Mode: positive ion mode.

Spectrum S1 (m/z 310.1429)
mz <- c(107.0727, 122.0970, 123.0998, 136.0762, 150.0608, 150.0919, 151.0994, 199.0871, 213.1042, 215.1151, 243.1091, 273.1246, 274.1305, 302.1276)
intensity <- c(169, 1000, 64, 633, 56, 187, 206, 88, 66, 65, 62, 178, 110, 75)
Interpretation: Small ions: 150.0919 C9H12NO+, 136.0762 C8H10NO+, 122.0970 C8H12N+. Elutes at 293 s.

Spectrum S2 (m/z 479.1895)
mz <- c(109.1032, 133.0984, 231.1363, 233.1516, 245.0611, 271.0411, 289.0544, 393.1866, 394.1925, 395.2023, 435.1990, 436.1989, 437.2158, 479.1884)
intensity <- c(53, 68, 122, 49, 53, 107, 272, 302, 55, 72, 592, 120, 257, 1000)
assignment <- c(NA, NA, "C13H20NaO2+", "C13H22NaO2+", NA, NA, "C9H14NaO9+", NA, NA, NA, "C21H32NaO8+ (loss of CO2)", NA, NA, "precursor")
Interpretation: Ion C22H32NaO10+, likely [M+Na]+ of C22H32O10; structure open. A better scan would help confirm this. (p = 0.84). Elutes at 261 s.

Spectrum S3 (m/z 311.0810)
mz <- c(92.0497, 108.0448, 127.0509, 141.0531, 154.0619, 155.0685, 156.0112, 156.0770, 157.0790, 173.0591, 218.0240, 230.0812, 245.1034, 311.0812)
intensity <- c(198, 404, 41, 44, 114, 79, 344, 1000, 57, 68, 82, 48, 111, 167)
assignment <- c("C6H6N+ (*c1ccc(N)cc1)", "C6H6NO+", "C5H7N2O2+", NA, "C6H8N3O2+ (*Nc1cc(OC)nc(OC)n1)", NA, "C6H6NO2S+ (*S(=O)(=O)c1ccc(N)cc1)", "C6H10N3O2+ (*Nc1cc(OC)nc(OC)n1)", NA, NA, "C6H8N3O4S+ (*S(=O)(=O)Nc1cc(OC)nc(OC)n1)", NA, "C12H13N4O2+ (loss of H2O2S)", "precursor")
Interpretation: [M+H]+ of C12H14N4O4S, probably Sulfadimethoxine, COc1cc(NS(=O)(=O)c2ccc(N)cc2)nc(OC)n1. Class: Benzene and substituted derivatives. (p = 0.79). Elutes at 264 s.
Possible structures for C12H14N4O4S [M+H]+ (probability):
Sulfadimethoxine, COc1cc(NS(=O)(=O)c2ccc(N)cc2)nc(OC)n1, p=79%
sulphamoprine, COc1cc(OC)nc(NS(=O)(=O)c2ccc(N)cc2)n1, p=9%
Sulfadoxine, COc1ncnc(NS(=O)(=O)c2ccc(N)cc2)c1OC, p=5%
other, p=7%

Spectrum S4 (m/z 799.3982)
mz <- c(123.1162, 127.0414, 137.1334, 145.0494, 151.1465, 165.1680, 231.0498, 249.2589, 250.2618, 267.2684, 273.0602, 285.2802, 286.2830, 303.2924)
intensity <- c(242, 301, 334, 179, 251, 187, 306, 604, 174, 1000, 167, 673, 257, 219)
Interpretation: No confident match or formula. Elutes at 309 s.

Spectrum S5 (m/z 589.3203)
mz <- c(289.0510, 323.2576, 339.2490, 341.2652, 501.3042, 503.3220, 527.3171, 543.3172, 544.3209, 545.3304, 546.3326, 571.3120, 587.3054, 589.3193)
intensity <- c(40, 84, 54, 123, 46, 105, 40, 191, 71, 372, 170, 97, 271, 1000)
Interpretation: Ion formula probably C27H50NaO12+. This ion alone may not settle the call. Elutes at 284 s.

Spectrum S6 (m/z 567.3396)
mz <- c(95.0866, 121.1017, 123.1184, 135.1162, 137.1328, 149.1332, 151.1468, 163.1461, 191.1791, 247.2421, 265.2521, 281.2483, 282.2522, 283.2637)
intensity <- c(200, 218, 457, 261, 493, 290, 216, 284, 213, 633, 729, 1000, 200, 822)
assignment <- c(NA, "C9H13+", NA, "C10H15+", "C10H17+", "C11H17+", NA, NA, "C14H23+", "C18H31+", "C18H33O+", "C18H33O2+", NA, "C18H35O2+")
Interpretation: Ion formula probably C27H51O12+. (p = 0.78). Elutes at 281 s.

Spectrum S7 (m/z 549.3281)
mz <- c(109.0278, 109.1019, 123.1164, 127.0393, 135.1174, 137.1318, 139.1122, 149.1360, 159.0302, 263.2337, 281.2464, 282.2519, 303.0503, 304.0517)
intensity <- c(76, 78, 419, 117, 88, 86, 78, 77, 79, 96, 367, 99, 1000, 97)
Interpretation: Ion formula probably C27H49O11+. This ion alone may not settle the call. Much of the strong signal is not assigned to this ion. Elutes at 286 s.

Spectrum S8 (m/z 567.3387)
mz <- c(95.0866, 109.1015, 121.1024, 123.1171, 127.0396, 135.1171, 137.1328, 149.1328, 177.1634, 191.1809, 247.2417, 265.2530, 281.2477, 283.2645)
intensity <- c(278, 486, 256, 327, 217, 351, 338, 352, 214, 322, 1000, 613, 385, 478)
assignment <- c(NA, "C8H13+", NA, "C9H15+", "C6H7O3+", "C10H15+", "C10H17+", "C11H17+", "C13H21+", NA, "C18H31+", "C18H33O+", "C18H33O2+", "C18H35O2+")
Interpretation: Ion formula probably C27H51O12+. (p = 0.78). Elutes at 295 s.

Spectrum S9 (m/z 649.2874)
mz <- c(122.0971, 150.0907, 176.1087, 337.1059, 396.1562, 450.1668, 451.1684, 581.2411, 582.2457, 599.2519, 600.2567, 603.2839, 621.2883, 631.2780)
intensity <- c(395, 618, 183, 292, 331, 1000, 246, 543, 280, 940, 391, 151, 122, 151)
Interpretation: Mass differences fit H2O to 631.2780, CH2O2 to 603.2839. Small ions: 122.0971 C8H12N+. Elutes at 309 s.

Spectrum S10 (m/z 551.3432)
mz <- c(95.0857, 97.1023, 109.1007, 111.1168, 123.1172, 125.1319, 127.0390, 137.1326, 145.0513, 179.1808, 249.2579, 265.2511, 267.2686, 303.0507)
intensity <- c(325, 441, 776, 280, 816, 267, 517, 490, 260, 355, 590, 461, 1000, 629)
assignment <- c("C7H11+", "C7H13+", "C8H13+", "C8H15+", "C9H15+", "C9H17+", "C6H7O3+", "C10H17+", NA, NA, "C18H33+", NA, "C18H35O+", NA)
Interpretation: Ion formula probably C27H51O11+. (p = 0.54). Elutes at 328 s.

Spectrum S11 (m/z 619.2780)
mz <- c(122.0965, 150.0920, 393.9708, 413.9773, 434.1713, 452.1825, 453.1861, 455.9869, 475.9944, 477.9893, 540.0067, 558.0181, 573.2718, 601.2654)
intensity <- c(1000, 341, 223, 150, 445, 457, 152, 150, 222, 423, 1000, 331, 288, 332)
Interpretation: Ion formula probably C33H39N4O8+. Elutes at 292 s.

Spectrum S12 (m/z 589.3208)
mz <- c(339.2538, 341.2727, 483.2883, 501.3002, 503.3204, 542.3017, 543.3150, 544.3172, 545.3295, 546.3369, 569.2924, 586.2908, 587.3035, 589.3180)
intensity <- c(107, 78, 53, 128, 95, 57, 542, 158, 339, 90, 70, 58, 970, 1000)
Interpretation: Mass differences fit CO2 to 545.3295, CH2O2 to 543.3150. Elutes at 304 s.

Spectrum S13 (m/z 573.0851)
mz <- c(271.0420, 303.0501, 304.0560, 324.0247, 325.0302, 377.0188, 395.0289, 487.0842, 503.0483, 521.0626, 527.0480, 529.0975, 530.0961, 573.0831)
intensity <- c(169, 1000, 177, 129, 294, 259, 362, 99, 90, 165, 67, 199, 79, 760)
assignment <- c("C9H12NaO8+", "C15H11O7+", NA, "C15H9NaO7+•", NA, NA, NA, "C21H20NaO12+ (loss of C3H2O3)", NA, NA, NA, "C23H22NaO13+ (loss of CO2)", NA, "precursor")
Interpretation: Likely Quercetin 3-O-malonylglucoside, O=C(O)CC(=O)OCC1OC(Oc2c(-c3ccc(O)c(O)c3)oc3cc(O)cc(O)c3c2=O)C(O)C(O)C1O or a close isomer (C24H22O15, [M+Na]+). (p = 0.88). Elutes at 235 s.

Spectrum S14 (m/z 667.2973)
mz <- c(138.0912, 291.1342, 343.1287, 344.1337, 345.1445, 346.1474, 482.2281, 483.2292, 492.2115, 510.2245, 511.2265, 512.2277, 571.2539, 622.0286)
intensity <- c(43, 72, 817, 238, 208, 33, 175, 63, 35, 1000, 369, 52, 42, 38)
assignment <- c("C8H12NO+", "C15H19N2O4+", "C18H19N2O5+", NA, "C18H21N2O5+", NA, "C26H32N3O6+", NA, NA, "C27H32N3O7+", NA, NA, NA, NA)
Interpretation: Ion formula probably C34H43N4O10+. A better scan would help confirm this. (p = 0.63). Elutes at 247 s.

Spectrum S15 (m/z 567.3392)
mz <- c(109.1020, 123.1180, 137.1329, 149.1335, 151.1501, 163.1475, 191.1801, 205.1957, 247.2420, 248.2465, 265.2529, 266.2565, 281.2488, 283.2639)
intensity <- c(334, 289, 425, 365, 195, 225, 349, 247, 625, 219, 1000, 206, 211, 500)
assignment <- c("C8H13+", NA, "C10H17+", "C11H17+", NA, "C12H19+", "C14H23+", "C15H25+", "C18H31+", NA, "C18H33O+", NA, "C18H33O2+", "C18H35O2+")
Interpretation: Ion formula probably C27H51O12+. (p = 0.78). Elutes at 293 s.

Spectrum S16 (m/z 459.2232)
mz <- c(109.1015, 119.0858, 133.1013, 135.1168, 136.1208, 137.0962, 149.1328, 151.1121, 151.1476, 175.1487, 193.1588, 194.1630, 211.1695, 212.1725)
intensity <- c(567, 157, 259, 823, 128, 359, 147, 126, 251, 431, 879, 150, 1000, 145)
assignment <- c("C8H13+", "C9H11+", "C10H13+", "C10H15+", NA, "C9H13O+", "C11H17+", "C10H15O+", "C11H19+", "C13H19+", "C13H21O+", NA, "C13H23O2+", NA)
Interpretation: Tentatively CC1=CC(=O)CC(C)(C)C1CCC(C)OC1OC(COC(=O)CC(=O)O)C(O)C(O)C1O or a related isomer (C22H34O10, [M+H]+). Class: Fatty Acyls. (p = 0.68). Elutes at 263 s.
Possible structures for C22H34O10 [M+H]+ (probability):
CC1=CC(=O)CC(C)(C)C1CCC(C)OC1OC(COC(=O)CC(=O)O)C(O)C(O)C1O, p=68%
other, p=32%

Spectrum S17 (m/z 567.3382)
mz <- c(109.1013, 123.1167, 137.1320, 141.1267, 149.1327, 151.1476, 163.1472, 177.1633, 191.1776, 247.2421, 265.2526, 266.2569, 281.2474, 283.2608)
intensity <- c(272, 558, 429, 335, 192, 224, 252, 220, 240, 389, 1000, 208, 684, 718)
assignment <- c("C8H13+", "C9H15+", "C10H17+", "C9H17O+", "C11H17+", "C11H19+", NA, "C13H21+", NA, "C18H31+", "C18H33O+", NA, "C18H33O2+", NA)
Interpretation: Ion formula probably C27H51O12+. (p = 0.78). Elutes at 287 s.

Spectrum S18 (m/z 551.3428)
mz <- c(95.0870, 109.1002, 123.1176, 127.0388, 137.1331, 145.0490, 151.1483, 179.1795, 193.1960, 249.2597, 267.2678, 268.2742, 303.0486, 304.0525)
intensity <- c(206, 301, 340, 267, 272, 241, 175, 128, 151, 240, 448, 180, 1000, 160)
assignment <- c(NA, NA, "C9H15+", "C6H7O3+", "C10H17+", "C6H9O4+", "C11H19+", "C13H23+", "C14H25+", NA, "C18H35O+", NA, NA, NA)
Interpretation: Ion formula probably C27H51O11+. (p = 0.54). Elutes at 322 s.

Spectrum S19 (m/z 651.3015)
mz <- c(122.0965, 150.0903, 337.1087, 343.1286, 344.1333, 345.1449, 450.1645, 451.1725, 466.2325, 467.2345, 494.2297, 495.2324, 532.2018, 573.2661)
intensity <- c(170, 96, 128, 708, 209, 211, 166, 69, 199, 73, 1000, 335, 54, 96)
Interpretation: Small ions: 122.0965 C8H12N+. Elutes at 289 s.

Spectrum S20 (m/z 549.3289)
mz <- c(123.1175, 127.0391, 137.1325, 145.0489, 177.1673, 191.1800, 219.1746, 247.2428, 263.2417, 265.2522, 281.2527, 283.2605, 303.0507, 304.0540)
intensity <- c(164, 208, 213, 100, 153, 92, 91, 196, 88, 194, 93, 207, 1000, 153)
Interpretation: Ion formula probably C27H49O11+. This ion alone may not settle the call. Much of the strong signal is not assigned to this ion. Elutes at 279 s.

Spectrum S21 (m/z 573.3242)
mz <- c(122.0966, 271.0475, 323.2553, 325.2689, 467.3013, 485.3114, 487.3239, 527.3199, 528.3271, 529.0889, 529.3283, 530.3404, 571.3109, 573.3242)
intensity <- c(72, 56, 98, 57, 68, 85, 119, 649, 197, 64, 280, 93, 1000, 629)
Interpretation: Mass differences fit CH2O2 to 527.3199, C3H2O3 to 487.3239. Small ions: 122.0966 C8H12N+. Elutes at 330 s.

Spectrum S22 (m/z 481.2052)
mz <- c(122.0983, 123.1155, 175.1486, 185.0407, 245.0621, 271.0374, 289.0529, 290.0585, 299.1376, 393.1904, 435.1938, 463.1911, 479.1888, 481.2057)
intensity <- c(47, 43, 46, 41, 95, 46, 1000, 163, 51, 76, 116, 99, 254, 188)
assignment <- c(NA, NA, "C13H19+", NA, NA, NA, "C9H14NaO9+", NA, NA, NA, NA, NA, NA, "precursor")
Interpretation: Ion C22H34NaO10+, likely [M+Na]+ of C22H34O10; structure open. A better scan would help confirm this. (p = 0.91). Elutes at 255 s.
Possible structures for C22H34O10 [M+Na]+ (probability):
CC1=CC(O)CC(C)(C)C1C=CC(C)OC1OC(COC(=O)CC(=O)O)C(O)C(O)C1O (in silico), p=9%
CC1=C(C=CC(C)O)C(C)(C)CC(OC2OC(COC(=O)CC(=O)O)C(O)C(O)C2O)C1 (in silico), p=3%
other, p=88%

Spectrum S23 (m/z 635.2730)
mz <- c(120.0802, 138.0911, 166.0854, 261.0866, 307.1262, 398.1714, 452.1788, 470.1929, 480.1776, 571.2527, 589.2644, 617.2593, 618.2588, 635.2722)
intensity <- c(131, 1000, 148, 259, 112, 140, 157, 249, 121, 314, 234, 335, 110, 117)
assignment <- c("C8H10N+", "C8H12NO+", "C7H10N4O+•", "C13H13N2O4+", NA, "C21H24N3O5+", "C21H28N2O9+•", "C24H28N3O7+", "C25H26N3O7+", "C29H37N3O9+•", "C32H37N4O7+ (loss of CH2O2)", "C33H37N4O8+ (loss of H2O)", NA, "precursor")
Interpretation: Ion C33H39N4O9+, likely [M+H]+ of C33H38N4O9; structure open. Class: Tetrapyrroles and derivatives. (p = 0.90). Elutes at 255 s.

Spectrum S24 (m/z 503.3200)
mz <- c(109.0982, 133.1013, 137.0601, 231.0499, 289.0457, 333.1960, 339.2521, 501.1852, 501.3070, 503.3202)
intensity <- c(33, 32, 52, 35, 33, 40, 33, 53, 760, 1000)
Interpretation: Ranked ion formulas (unconfirmed): C26H47O9+ 0.11. Small ions: 137.0601 C8H9O2+. Elutes at 273 s.

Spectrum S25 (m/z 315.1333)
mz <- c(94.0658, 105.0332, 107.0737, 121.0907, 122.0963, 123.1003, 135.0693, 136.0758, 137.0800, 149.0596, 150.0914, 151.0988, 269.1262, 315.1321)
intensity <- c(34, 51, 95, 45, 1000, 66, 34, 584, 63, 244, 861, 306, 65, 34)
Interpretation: Ranked ion formulas (unconfirmed): C17H19N2O4+ 0.77. The first would be C17H18N2O4 as [M+H]+. Assuming C17H19N2O4+: main product ions: 150.0914 C9H12NO+, 149.0596 C9H9O2+, 136.0758 C8H10NO+, 122.0963 C8H12N+, 105.0332 C7H5O+. Elutes at 289 s.

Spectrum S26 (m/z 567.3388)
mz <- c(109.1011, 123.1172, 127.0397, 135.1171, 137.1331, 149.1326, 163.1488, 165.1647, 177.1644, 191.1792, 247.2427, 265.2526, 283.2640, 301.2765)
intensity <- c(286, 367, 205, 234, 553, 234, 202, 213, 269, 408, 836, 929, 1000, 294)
assignment <- c("C8H13+", "C9H15+", "C6H7O3+", "C10H15+", "C10H17+", "C11H17+", "C12H19+", "C12H21+", "C13H21+", "C14H23+", "C18H31+", "C18H33O+", "C18H35O2+", NA)
Interpretation: Ion formula probably C27H51O12+. (p = 0.78). Elutes at 279 s.

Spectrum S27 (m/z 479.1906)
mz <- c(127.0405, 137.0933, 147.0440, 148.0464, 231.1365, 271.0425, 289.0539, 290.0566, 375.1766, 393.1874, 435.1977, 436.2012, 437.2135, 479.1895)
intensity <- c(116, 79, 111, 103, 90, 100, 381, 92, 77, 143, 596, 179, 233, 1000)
assignment <- c(NA, "C7H14NaO+", "C9H7O2+", NA, "C13H20NaO2+", "C9H12NaO8+", "C9H14NaO9+", NA, "C19H28NaO6+", "C19H30NaO7+ (loss of C3H2O3)", "C21H32NaO8+ (loss of CO2)", NA, NA, "precursor")
Interpretation: Ion C22H32NaO10+, likely [M+Na]+ of C22H32O10; structure open. A better scan would help confirm this. (p = 0.90). Elutes at 258 s.
Possible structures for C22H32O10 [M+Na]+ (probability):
CC1=CC(=O)CC(C)(C)C1C=CC(C)OC1OC(COC(=O)CC(=O)O)C(O)C(O)C1O (in silico), p=15%
other, p=85%

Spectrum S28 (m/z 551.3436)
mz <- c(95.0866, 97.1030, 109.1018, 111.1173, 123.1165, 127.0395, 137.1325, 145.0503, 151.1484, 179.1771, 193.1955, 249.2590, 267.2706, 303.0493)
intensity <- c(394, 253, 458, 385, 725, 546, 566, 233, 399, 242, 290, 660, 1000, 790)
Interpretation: Ion formula probably C27H51O11+. Elutes at 323 s.

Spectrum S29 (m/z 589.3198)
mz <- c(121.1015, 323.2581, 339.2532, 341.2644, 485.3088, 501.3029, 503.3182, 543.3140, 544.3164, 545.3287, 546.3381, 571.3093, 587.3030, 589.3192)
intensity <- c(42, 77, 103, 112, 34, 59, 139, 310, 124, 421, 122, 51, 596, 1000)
assignment <- c("C9H13+", "C20H35O3+", "C20H35O4+", NA, "C24H46NaO8+", "C24H46NaO9+ (loss of C3H4O3)", "C24H48NaO9+ (loss of C3H2O3)", "C26H48NaO10+ (loss of CH2O2)", NA, "C26H50NaO10+ (loss of CO2)", NA, "C27H48NaO11+ (loss of H2O)", NA, "precursor")
Interpretation: Ion formula probably C27H50NaO12+. This ion alone may not settle the call. (p = 0.76). Elutes at 285 s.

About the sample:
Source given for the study: food metagenome
Acquired on: maXis
Sample metadata: material: Garden nasturtium leaf; method: dilution 1x
Title: GFOP - subsets - Qemistree
Keywords: food, global foodomics
